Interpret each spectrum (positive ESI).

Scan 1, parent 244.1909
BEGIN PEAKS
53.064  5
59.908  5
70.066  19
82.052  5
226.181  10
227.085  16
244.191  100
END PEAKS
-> Ion formula C13H26NO3+; adduct and structure open. This scan alone may not settle the call. Observed at 147 s.

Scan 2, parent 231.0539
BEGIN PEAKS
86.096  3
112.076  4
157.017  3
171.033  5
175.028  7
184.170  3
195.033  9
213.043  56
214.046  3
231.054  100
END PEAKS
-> Likely metal adduct ion. (p = 0.95). Observed at 160 s.

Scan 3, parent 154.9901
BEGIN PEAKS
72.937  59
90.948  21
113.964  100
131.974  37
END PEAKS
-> Likely inorganic or metal-containing ion. (p = 0.80). Observed at 140 s.

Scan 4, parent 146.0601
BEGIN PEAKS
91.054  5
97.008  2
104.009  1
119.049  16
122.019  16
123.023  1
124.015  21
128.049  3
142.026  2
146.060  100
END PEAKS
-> Ion formula C9H8NO+; adduct and structure open. Observed at 156 s.

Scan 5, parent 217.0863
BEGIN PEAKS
59.963  6
70.988  6
107.049  78 (C7H7O+ loss of C6H6O2)
123.044  71 (C7H7O2+ loss of C6H6O)
153.070  13 (C12H9+ loss of CH2O2 + H2O)
157.026  100
158.029  19
161.059  7
171.081  27 (C12H11O+ loss of CH2O2)
181.064  13 (C13H9O+ loss of 2 H2O)
199.075  32 (C13H11O2+ loss of H2O)
217.086  29 (C13H13O3+ precursor)
END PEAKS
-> Best ion formula, uncertain: C13H13O3+. (p = 0.66). Observed at 149 s.

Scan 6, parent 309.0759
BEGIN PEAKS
91.867  6
101.060  10
147.044  14 (C9H7O2+ loss of C9H6O3)
162.112  6
190.122  19
208.133  21
235.075  12 (C16H11O2+ loss of C2H2O3)
253.086  12 (C16H13O3+ loss of C2O2)
263.071  91 (C17H11O3+ loss of CH2O2)
264.075  11
279.065  18 (C17H11O4+ loss of CH2O)
280.071  9
281.081  49 (C17H13O4+ loss of CO)
282.083  5
291.065  38 (C18H11O4+ loss of H2O)
292.070  6
296.222  5
309.076  100 (C18H13O5+ precursor)
END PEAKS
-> Likely formula C18H12O5 ([M+H]+, ion C18H13O5+). (p = 0.75). Observed at 154 s.
Possible structures for C18H12O5 [M+H]+ (probability): 4,9,11-trihydroxy-2-methyl-11H-benzo[b]fluorene-5,10-dione, Cc1cc(O)c2c(c1)C(O)C1=C2C(=O)c2cccc(O)c2C1=O 6% | Lagumycin B, Cc1cc(O)c2c(c1)COC1=C2C(=O)c2cccc(O)c2C1=O 5% | not listed 89%

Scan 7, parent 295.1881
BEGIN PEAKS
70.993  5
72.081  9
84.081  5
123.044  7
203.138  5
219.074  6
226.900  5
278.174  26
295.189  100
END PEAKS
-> Small ions: 84.081 C5H10N+, 72.081 C4H10N+. No formula scored well. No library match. Observed at 167 s.

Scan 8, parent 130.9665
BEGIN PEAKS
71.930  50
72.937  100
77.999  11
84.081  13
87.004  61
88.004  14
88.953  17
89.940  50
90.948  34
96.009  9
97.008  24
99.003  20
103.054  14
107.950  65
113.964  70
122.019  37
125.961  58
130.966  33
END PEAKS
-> Reads as iron adduct ion (FeC2H5NO2+). (p = 0.97). Observed at 155 s.

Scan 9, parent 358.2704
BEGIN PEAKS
57.060  4
81.994  5
100.076  55 (C5H10NO+)
117.930  5
228.160  62 (C12H22NO3+ loss of C6H14N2O)
242.174  6
340.255  6
350.919  5
358.270  100 (C18H36N3O4+ precursor)
END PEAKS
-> Best ion formula, uncertain: C18H36N3O4+. This scan alone may not settle the call. (p = 0.85). Observed at 151 s.

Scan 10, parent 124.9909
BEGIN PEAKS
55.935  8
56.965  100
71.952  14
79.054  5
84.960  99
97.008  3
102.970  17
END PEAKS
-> Likely inorganic or metal-containing ion. (p = 0.80). Observed at 160 s.

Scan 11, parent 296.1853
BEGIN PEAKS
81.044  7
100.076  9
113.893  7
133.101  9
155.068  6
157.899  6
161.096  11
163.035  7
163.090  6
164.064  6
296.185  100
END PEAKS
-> Best ion formula, uncertain: C16H26NO4+. Observed at 141 s.

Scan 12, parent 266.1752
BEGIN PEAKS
100.076  16 (C5H10NO+ loss of C10H14O2)
108.035  3
158.843  3
204.138  13 (C13H18NO+ loss of C2H6O2)
266.175  100 (C15H24NO3+ precursor)
END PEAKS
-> Likely formula C15H23NO3 ([M+H]+, ion C15H24NO3+). (p = 0.88). Observed at 151 s.
Possible structures for C15H23NO3 [M+H]+ (probability): 1-(2,5-dimethylphenoxy)-3-morpholin-4-ylpropan-2-ol, Cc1ccc(C)c(OCC(O)CN2CCOCC2)c1 27% | not listed 73%

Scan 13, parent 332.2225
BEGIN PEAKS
55.055  4 (C4H7+)
69.960  4
92.983  4
146.044  7
147.048  4
172.112  6 (C12H14N+ loss of C8H16O3)
207.126  5 (C12H17NO2+•)
214.158  12 (C15H20N+ loss of C5H10O3)
232.170  11 (C15H22NO+ loss of C5H8O2)
268.191  6 (C15H26NO3+ loss of C5H4)
313.896  4
332.223  100 (C20H30NO3+ precursor)
END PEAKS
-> Best ion formula, uncertain: C20H30NO3+. This scan alone may not settle the call. (p = 0.80). Observed at 146 s.

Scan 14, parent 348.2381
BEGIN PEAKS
71.072  4
74.059  4 (C3H8NO+)
79.975  4
100.076  8 (C5H10NO+)
101.123  4
118.086  100 (C5H12NO2+)
137.121  4
148.138  4
174.113  10 (C8H16NO3+ loss of C9H18O3)
195.138  8
220.864  4
249.067  4
258.856  4
302.127  5
312.219  4
330.229  31 (C17H32NO5+ loss of H2O)
348.238  96 (C17H34NO6+ precursor)
END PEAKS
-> Best ion formula, uncertain: C17H34NO6+. (p = 0.60). Observed at 161 s.

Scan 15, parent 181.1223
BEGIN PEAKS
57.070  10 (C4H9+ loss of C7H8O2)
79.055  7 (C6H7+ loss of C5H10O2)
80.050  13
81.070  13 (C6H9+ loss of C5H8O2)
83.049  14 (C5H7O+ loss of C6H10O)
93.070  14 (C7H9+ loss of C4H8O2)
95.049  9 (C6H7O+ loss of C5H10O)
107.086  20 (C8H11+ loss of C3H6O2)
119.086  8 (C9H11+ loss of C2H6O2)
121.101  43 (C9H13+ loss of C2H4O2)
125.060  30 (C7H9O2+ loss of C4H8)
135.081  11 (C9H11O+ loss of C2H6O)
135.117  12 (C10H15+ loss of CH2O2)
140.069  8
145.101  16 (C11H13+ loss of 2 H2O)
163.112  100 (C11H15O+ loss of H2O)
164.116  12
181.122  55 (C11H17O2+ precursor)
END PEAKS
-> Likely formula C11H16O2 ([M+H]+, ion C11H17O2+). (p = 0.88). Observed at 154 s.
Possible structures for C11H16O2 [M+H]+ (probability): Dihydroactinidiolide, CC1(C)CCCC2(C)OC(=O)C=C12 30% | 4-(4-methylpent-3-enyl)-2,3-dihydropyran-6-one, CC(C)=CCCC1=CC(=O)OCC1 5% | not listed 65%

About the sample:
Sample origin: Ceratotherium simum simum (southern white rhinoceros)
Instrument: Q Exactive
Latitude and longitude as deposited: 32.88 N, 117.23 W
Material: feces
Method: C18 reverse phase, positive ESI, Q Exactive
Extract: methanol-water (1:1)
Setting: zoo
Sex: female
Health: healthy
Data set: SD Zoo - Rhino fecal samples 2019
